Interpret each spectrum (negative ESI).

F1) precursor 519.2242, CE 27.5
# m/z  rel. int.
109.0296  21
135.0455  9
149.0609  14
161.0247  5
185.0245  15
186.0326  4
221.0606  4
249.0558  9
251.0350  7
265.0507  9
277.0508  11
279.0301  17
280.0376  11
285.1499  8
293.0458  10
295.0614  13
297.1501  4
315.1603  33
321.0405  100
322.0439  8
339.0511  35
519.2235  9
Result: Fragments with one fitting formula: 109.0296 C6H5O2-. Tentative formulas, best first: C28H31N4O6-, score 0.12.

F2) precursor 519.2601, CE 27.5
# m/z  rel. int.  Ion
59.0140  1
217.1234  1
299.1653  1
315.1967  100  C20H27O3-
316.2002  5
321.0414  2
519.2607  22  C28H39O9- precursor
Result: C28H39O9-; most likely C28H40O9 as [M-H]-. No structure assigned.

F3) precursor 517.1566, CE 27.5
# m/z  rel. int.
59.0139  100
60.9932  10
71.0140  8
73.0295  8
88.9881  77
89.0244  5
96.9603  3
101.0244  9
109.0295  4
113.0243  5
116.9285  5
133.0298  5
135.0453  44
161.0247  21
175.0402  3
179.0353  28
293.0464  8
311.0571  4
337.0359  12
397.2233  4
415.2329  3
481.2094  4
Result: Fragments with one fitting formula: 101.0244 C4H5O3-, 73.0295 C3H5O2-, 71.0140 C3H3O2-, 59.0139 C2H3O2-. Tentative formulas, best first: C26H31O7P2-, score 0.09.

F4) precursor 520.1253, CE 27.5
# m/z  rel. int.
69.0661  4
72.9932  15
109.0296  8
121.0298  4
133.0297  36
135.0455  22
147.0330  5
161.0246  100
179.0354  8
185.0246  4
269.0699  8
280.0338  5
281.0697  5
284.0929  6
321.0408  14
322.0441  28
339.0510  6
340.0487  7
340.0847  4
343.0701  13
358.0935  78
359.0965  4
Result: Fragments with one fitting formula: 109.0296 C6H5O2-, 72.9932 C2HO3-.

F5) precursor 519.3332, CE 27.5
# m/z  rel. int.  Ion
57.0344  1  C3H5O-
59.0140  4  C2H3O2-
71.0502  1  C4H7O-
72.9933  2  C2HO3-
99.0453  1  C5H7O2-
109.0297  1  C6H5O2-
133.0297  3  C8H5O2-
135.0455  3  C8H7O2-
161.0245  11  C9H5O3-
179.0355  2  C9H7O4-
321.0409  4
339.0513  4
340.0583  1
357.0618  8
358.0935  1
377.2846  2  C27H37O-
391.3021  1  C28H39O-
407.2967  5  C28H39O2-
451.2825  1
459.3116  1  C28H43O5-
501.3223  12  C30H45O6-
519.3330  100  C30H47O7- precursor
Result: Best ion formula, uncertain: C30H47O7-.

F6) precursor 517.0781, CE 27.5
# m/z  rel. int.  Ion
59.0138  2
109.0300  2
135.0456  2
219.0450  6
220.0529  2
221.0615  2
235.0401  15
236.0479  3
237.0560  7  C15H9O3-
247.0406  3
249.0563  2
263.0350  17
264.0428  5
265.0508  6  C16H9O4-
275.0346  2
290.0236  2
291.0301  8
293.0459  16  C17H9O5-
319.0251  5
337.0357  100
338.0392  6
517.0779  32  C27H17O11- precursor
Result: Best ion formula, uncertain: C27H17O11-.

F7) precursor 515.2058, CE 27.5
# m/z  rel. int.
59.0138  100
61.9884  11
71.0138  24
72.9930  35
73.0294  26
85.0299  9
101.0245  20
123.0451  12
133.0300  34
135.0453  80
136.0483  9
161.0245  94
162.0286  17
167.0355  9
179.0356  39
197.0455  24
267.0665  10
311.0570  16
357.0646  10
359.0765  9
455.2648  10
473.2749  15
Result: Fragments with one fitting formula: 123.0451 C7H7O2-, 101.0245 C4H5O3-, 85.0299 C4H5O2-, 73.0294 C3H5O2-, 72.9930 C2HO3-, 71.0138 C3H3O2-, 59.0138 C2H3O2-.

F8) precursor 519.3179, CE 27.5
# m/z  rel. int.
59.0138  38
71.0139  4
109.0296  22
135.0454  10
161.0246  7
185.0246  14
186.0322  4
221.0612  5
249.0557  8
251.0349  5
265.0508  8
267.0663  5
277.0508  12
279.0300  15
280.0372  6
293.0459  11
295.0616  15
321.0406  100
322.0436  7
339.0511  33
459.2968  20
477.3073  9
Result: Losses from the precursor: C2H4O2 to 459.2968. Fragments with one fitting formula: 109.0296 C6H5O2-, 59.0138 C2H3O2-.

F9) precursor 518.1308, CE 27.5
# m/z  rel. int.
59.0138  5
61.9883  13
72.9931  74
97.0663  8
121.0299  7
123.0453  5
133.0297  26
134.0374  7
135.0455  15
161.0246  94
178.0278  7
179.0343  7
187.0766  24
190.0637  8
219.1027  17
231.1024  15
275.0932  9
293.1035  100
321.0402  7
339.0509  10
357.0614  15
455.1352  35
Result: Tentative formulas, best first: C24H24NO12-, score 0.89. Assuming C24H24NO12-: assigned ions: 357.0614 C18H13O8-, 339.0509 C18H11O7-, 293.1035 C15H17O6-, 275.0932 C15H15O5-, 231.1024 C14H15O3-, 219.1027 C13H15O3-, 187.0766 C12H11O2-, 179.0343 C9H7O4-, 161.0246 C9H5O3-, 135.0455 C8H7O2-, 133.0297 C8H5O2-, 123.0453 C7H7O2-, 121.0299 C7H5O2-, 97.0663 C6H9O-, 72.9931 C2HO3-, 59.0138 C2H3O2-.

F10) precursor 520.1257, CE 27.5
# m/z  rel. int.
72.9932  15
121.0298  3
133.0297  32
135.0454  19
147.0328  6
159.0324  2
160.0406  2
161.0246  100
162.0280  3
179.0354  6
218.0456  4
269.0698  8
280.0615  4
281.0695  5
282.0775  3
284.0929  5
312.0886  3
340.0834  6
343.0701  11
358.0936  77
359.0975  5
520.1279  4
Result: Tentative formulas, best first: C27H22NO10-, score 0.59. The first would be C27H23NO10 as [M-H]-. Assuming C27H22NO10-: fragments: 358.0936 C18H16NO7-, 340.0834 C18H14NO6-, 284.0929 C16H14NO4-, 179.0354 C9H7O4-, 161.0246 C9H5O3-, 135.0454 C8H7O2-, 133.0297 C8H5O2-, 72.9932 C2HO3-.

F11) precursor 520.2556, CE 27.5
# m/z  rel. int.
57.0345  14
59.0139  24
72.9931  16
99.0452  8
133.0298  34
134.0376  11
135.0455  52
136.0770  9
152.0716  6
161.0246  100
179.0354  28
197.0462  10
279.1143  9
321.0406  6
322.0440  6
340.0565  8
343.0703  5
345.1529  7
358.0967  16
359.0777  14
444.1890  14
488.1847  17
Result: Fragments with one fitting formula: 152.0716 C8H10NO2-, 136.0770 C8H10NO-, 99.0452 C5H7O2-, 72.9931 C2HO3-, 59.0139 C2H3O2-, 57.0345 C3H5O-.

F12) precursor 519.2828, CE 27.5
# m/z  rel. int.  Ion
57.0345  7  C3H5O-
59.0139  100  C2H3O2-
71.0139  4
101.0246  4  C4H5O3-
109.0298  3
113.0245  4  C5H5O3-
133.0297  6  C8H5O2-
135.0453  13  C8H7O2-
161.0247  15  C9H5O3-
161.0447  3
162.0282  5
163.0303  2
165.0559  3
179.0358  4
264.0430  2
265.0502  5  C16H9O4-
295.0622  2
309.0416  2
321.0404  14
339.0512  10
399.2391  11  C21H35O7-
417.2508  3
Result: Best ion formula, uncertain: C25H43O11-.

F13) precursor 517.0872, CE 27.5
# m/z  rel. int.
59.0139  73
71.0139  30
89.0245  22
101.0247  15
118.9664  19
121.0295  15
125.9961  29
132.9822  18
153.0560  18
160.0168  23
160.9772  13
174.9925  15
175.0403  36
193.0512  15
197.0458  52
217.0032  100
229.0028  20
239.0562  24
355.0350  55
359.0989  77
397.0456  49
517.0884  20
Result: Losses from the precursor: C6H10O5 to 355.0350. Fragments with one fitting formula: 153.0560 C8H9O3-, 101.0247 C4H5O3-, 89.0245 C3H5O3-, 71.0139 C3H3O2-, 59.0139 C2H3O2-. Tentative formulas, best first: C17H25O16S-, score 0.10.

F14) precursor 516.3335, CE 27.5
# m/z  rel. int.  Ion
80.0167  6
115.1415  7
133.0298  24  C8H5O2-
135.0453  12  C8H7O2-
161.0247  100  C9H5O3-
162.0293  7
473.3263  18  C29H45O5-
482.2493  8
494.4600  7
Result: Best ion formula, uncertain: C30H46NO6-.
Structure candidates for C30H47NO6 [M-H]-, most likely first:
  CCCCCCCCCCCCCCCC(=O)NC(CO)C(O)CCOc1ccc2ccc(=O)oc2c1 0.46
  none of these 0.54

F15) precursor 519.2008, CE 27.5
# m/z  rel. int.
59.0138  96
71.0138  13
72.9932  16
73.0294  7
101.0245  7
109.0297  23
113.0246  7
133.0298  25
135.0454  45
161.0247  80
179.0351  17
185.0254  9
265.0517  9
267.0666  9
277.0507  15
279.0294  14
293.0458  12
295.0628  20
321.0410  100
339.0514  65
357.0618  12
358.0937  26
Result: Fragments with one fitting formula: 113.0246 C5H5O3-, 109.0297 C6H5O2-, 101.0245 C4H5O3-, 73.0294 C3H5O2-, 72.9932 C2HO3-, 71.0138 C3H3O2-, 59.0138 C2H3O2-.

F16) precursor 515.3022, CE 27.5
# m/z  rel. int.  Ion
57.0347  1
59.0139  5  C2H3O2-
71.0138  2
72.9932  2
73.0293  1
85.0297  1
101.0247  1
109.0294  1
135.0452  3  C8H7O2-
161.0246  2
179.0353  2
197.0459  2
223.1702  2
229.2108  1
311.2233  2
387.2684  2
455.2653  2
467.2805  59  C29H39O5-
468.2829  4
473.2758  2
485.2907  6  C29H41O6-
515.3006  100  C30H43O7- precursor
Result: Best ion formula, uncertain: C30H43O7-.

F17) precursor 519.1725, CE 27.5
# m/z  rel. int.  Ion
59.0138  19  C2H3O2-
71.0138  12  C3H3O2-
96.9603  12
101.0245  10  C4H5O3-
109.0297  18  C6H5O2-
132.0220  15
134.0376  50  C8H6O2-•
135.0455  21  C8H7O2-
160.0168  71
175.0402  82  C10H7O3-
191.0714  12  C11H11O3-
193.0508  80  C10H9O4-
235.0613  27  C12H11O5-
249.0559  12  C16H9O3-
251.0717  10  C16H11O3-
267.0667  10  C16H11O4-
277.0509  23  C17H9O4-
293.0457  14
295.0583  21
321.0407  65
339.0511  100
519.1730  68  C22H31O14- precursor
Result: C22H31O14-; most likely C22H32O14 as [M-H]-. No structure assigned.

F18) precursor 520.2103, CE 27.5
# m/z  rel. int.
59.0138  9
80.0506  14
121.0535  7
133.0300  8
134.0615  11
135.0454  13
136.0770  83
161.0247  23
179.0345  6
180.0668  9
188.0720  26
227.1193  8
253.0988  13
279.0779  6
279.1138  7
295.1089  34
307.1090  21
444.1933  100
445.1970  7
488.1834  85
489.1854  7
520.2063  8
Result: Fragments with one fitting formula: 136.0770 C8H10NO-, 80.0506 C5H6N-, 59.0138 C2H3O2-.

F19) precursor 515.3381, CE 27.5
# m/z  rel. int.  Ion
363.2695  1  C26H35O-
379.3018  1  C27H39O-
409.3114  1  C28H41O2-
437.3071  1  C29H41O3-
515.3383  100  C31H47O6- precursor
Result: C31H47O6-; most likely C31H48O6 as [M-H]-. No structure assigned.
Structure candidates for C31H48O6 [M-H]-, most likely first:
  pokeberrygenin, COC(=O)C1(C)CCC2(C(=O)O)CCC3(C)C(=CCC4C5(C)CC(O)C(O)C(C)(C)C5CCC43C)C2C1 0.04
  phytolaccagenic acid, COC(=O)C1(C)CCC2(C(=O)O)CCC3(C)C(=CCC4C5(C)CCC(O)C(C)(CO)C5CCC43C)C2C1 0.04
  COC(=O)C1(CO)CCC2(C(=O)O)CCC3(C)C(=CCC4C5(C)CCC(O)C(C)(C)C5CCC43C)C2C1 (in silico) 0.03
  none of these 0.89

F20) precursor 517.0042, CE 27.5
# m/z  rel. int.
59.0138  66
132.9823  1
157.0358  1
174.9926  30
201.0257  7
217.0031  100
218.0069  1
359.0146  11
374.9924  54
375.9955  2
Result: Fragments with one fitting formula: 59.0138 C2H3O2-. Tentative formulas, best first: C17H13N2O15S-, score 0.14.

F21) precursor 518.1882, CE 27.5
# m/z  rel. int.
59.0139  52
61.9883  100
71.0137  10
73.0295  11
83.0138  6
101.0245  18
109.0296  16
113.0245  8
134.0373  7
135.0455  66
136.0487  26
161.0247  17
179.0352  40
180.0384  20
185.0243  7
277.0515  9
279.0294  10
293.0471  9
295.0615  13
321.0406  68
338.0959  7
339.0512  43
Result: Fragments with one fitting formula: 113.0245 C5H5O3-, 109.0296 C6H5O2-, 101.0245 C4H5O3-, 83.0138 C4H3O2-, 73.0295 C3H5O2-, 71.0137 C3H3O2-, 59.0139 C2H3O2-.

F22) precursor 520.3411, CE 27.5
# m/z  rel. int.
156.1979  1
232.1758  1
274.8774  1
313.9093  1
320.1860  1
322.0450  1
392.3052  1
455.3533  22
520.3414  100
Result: Best ion formula, uncertain: C26H51NO7P-.
